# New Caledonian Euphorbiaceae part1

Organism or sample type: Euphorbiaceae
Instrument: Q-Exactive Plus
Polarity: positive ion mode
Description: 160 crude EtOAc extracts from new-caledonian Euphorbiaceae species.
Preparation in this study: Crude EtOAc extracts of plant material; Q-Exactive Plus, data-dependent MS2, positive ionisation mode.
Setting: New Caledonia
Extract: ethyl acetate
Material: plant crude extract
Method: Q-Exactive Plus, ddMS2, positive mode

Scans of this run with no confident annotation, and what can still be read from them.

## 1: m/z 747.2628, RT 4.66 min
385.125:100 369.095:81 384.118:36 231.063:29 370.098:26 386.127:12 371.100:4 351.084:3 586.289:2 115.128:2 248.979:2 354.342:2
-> No confident match or formula.

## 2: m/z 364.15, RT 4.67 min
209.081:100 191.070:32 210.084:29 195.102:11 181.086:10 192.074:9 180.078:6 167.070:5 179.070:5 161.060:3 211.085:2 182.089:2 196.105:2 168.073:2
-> Unknown.

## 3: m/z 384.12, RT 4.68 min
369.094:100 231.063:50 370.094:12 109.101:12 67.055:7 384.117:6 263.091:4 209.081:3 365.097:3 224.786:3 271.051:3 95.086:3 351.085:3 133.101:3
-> Low-mass fragments fit 109.101 C8H13+, 67.055 C5H7+.

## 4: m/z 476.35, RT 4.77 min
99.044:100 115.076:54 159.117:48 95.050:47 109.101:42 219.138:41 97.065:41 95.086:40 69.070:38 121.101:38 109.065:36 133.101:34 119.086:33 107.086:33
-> Low-mass fragments fit 159.117 C12H15+, 119.086 C9H11+, 115.076 C6H11O2+, 109.101 C8H13+, 109.065 C7H9O+, 107.086 C8H11+, 99.044 C5H7O2+, 97.065 C6H9O+, 95.086 C7H11+, 95.050 C6H7O+, 69.070 C5H9+.

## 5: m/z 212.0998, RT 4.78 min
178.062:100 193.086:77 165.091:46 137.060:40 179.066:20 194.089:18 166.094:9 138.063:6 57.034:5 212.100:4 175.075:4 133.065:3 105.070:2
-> The ion is C11H15O4+. The selected precursor is its M+1 isotope peak.

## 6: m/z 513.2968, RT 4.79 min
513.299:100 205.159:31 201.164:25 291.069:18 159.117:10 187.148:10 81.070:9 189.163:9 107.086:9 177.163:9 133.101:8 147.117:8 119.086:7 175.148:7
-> Low-mass fragments fit 159.117 C12H15+, 147.117 C11H15+, 119.086 C9H11+, 107.086 C8H11+, 81.070 C6H9+.

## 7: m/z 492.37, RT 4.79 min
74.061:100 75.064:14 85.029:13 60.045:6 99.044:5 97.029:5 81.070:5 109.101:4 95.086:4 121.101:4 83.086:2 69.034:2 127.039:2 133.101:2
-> Low-mass fragments fit 85.029 C4H5O2+, 74.061 C3H8NO+, 60.045 C2H6NO+.

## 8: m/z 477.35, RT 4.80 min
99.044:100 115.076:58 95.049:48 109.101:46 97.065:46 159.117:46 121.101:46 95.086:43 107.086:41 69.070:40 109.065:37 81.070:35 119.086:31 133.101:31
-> Low-mass fragments fit 159.117 C12H15+, 119.086 C9H11+, 109.101 C8H13+, 109.065 C7H9O+, 107.086 C8H11+, 99.044 C5H7O2+, 97.065 C6H9O+, 95.086 C7H11+, 95.049 C6H7O+, 81.070 C6H9+, 69.070 C5H9+.

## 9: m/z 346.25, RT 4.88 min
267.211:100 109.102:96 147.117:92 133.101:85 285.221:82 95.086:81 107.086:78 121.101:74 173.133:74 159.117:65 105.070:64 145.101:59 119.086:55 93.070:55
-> Low-mass fragments fit 173.133 C13H17+, 159.117 C12H15+, 147.117 C11H15+, 145.101 C11H13+, 119.086 C9H11+, 109.102 C8H13+, 107.086 C8H11+, 105.070 C8H9+, 95.086 C7H11+, 93.070 C7H9+.

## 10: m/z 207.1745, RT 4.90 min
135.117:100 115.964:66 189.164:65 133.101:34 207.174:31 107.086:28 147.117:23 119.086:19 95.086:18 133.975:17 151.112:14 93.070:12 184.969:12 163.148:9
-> Low-mass fragments fit 163.148 C12H19+, 147.117 C11H15+, 119.086 C9H11+, 107.086 C8H11+, 95.086 C7H11+, 93.070 C7H9+.

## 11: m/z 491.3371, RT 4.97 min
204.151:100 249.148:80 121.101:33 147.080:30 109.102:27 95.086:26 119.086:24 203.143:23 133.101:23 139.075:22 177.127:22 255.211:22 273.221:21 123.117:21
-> Low-mass fragments fit 123.117 C9H15+, 119.086 C9H11+, 109.102 C8H13+, 95.086 C7H11+.

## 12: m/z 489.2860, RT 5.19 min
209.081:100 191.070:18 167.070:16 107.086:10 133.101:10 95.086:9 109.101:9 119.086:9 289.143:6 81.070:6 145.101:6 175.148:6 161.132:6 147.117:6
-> Low-mass fragments fit 161.132 C12H17+, 147.117 C11H15+, 145.101 C11H13+, 119.086 C9H11+, 109.101 C8H13+, 107.086 C8H11+, 95.086 C7H11+, 81.070 C6H9+.

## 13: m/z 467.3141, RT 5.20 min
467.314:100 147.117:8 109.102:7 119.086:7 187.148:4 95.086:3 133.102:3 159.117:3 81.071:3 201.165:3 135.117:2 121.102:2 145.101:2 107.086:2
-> Low-mass fragments fit 159.117 C12H15+, 147.117 C11H15+, 145.101 C11H13+, 119.086 C9H11+, 109.102 C8H13+, 107.086 C8H11+, 95.086 C7H11+, 81.071 C6H9+.

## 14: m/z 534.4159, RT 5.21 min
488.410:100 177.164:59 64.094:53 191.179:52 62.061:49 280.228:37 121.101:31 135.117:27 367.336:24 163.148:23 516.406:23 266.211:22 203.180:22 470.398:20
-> Low-mass fragments fit 163.148 C12H19+, 62.061 C2H8NO+.

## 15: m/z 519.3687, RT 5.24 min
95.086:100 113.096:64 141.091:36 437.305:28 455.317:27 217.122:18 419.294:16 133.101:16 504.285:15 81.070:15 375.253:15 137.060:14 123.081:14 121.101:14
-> Low-mass fragments fit 123.081 C8H11O+, 113.096 C7H13O+, 95.086 C7H11+, 81.070 C6H9+.

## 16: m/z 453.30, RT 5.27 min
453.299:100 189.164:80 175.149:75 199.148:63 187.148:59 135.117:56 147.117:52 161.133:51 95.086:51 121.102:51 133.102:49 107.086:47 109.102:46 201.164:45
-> Low-mass fragments fit 161.133 C12H17+, 147.117 C11H15+, 109.102 C8H13+, 107.086 C8H11+, 95.086 C7H11+.

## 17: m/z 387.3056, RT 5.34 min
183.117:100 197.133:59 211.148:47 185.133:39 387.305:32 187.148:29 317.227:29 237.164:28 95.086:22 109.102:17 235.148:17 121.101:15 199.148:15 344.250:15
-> Low-mass fragments fit 109.102 C8H13+, 95.086 C7H11+.

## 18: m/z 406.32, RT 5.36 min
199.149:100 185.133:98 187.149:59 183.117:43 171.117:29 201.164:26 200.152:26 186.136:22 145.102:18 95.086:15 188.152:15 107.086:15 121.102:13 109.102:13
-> Low-mass fragments fit 171.117 C13H15+, 145.102 C11H13+, 109.102 C8H13+, 107.086 C8H11+, 95.086 C7H11+.

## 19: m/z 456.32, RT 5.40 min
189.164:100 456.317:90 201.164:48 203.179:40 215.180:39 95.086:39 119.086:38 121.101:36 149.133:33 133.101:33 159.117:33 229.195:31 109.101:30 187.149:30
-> Best ion formula, uncertain: C29H43O4+. The selected precursor is its M+1 isotope peak.

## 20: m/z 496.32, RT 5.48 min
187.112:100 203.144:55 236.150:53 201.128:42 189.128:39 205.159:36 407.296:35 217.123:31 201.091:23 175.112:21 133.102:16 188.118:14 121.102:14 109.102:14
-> Low-mass fragments fit 109.102 C8H13+.

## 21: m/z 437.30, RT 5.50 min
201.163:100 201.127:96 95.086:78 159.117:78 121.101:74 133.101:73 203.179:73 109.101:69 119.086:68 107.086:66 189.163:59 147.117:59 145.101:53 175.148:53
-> Low-mass fragments fit 159.117 C12H15+, 147.117 C11H15+, 145.101 C11H13+, 119.086 C9H11+, 109.101 C8H13+, 107.086 C8H11+, 95.086 C7H11+.

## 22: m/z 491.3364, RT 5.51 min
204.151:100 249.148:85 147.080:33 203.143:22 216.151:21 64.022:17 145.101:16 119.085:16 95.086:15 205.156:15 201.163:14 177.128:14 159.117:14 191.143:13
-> Low-mass fragments fit 159.117 C12H15+, 145.101 C11H13+, 119.085 C9H11+, 95.086 C7H11+.

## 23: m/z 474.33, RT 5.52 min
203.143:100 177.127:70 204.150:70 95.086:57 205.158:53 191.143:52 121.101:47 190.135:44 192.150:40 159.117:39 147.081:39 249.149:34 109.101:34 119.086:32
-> The ion is C29H45O5+. The selected precursor is its M+1 isotope peak.

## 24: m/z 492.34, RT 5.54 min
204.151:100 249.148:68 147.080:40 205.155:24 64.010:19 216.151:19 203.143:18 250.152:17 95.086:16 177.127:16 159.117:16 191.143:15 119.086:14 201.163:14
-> Low-mass fragments fit 159.117 C12H15+, 119.086 C9H11+, 95.086 C7H11+.

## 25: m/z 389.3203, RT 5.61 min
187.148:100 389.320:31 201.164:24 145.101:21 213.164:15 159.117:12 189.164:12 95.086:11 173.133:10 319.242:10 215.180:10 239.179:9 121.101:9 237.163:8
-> Low-mass fragments fit 173.133 C13H17+, 159.117 C12H15+, 145.101 C11H13+, 95.086 C7H11+.

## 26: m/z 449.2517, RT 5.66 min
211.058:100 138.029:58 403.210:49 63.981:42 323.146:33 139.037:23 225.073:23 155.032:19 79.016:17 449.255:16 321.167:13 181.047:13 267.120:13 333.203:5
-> No annotation.

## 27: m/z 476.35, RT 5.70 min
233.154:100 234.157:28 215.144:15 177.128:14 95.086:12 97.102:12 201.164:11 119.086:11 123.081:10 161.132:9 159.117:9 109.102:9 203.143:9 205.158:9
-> Low-mass fragments fit 161.132 C12H17+, 159.117 C12H15+, 119.086 C9H11+, 109.102 C8H13+, 97.102 C7H13+, 95.086 C7H11+.

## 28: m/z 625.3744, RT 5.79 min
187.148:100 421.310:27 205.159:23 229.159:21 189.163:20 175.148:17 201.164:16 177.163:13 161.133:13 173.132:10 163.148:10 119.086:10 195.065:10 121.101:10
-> Low-mass fragments fit 173.132 C13H17+, 163.148 C12H19+, 161.133 C12H17+, 119.086 C9H11+.

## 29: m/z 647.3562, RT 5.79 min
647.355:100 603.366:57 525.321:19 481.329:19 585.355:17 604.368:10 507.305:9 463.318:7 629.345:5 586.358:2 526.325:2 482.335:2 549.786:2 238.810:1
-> Unassigned.
